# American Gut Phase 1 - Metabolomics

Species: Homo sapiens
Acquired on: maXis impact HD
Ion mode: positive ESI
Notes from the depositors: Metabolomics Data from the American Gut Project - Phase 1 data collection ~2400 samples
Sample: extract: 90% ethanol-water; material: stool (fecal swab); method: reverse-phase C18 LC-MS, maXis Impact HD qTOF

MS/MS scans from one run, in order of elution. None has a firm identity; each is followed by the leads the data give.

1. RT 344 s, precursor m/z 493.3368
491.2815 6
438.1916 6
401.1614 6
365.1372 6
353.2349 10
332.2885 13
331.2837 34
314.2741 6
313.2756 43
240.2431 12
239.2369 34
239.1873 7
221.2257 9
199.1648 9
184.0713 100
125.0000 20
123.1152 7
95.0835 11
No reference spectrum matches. No confident formula. Losses from the precursor: C6H10O5 to 331.2837, C6H12O6 to 313.2756.

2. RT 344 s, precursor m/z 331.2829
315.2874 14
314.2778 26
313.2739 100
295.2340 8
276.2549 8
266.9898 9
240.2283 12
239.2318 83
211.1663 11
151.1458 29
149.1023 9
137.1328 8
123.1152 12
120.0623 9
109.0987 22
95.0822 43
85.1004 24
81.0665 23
C19H39O4+; most likely C19H38O4 as [M+H]+. No structure assigned. Some main peaks are unassigned, so the spectrum may be mixed.

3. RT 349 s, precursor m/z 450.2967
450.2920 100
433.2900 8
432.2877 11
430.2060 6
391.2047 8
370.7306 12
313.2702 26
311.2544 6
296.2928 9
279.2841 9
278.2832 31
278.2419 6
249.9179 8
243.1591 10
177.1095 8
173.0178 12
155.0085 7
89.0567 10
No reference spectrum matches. No confident formula. Losses from the precursor: H2O to 432.2877.
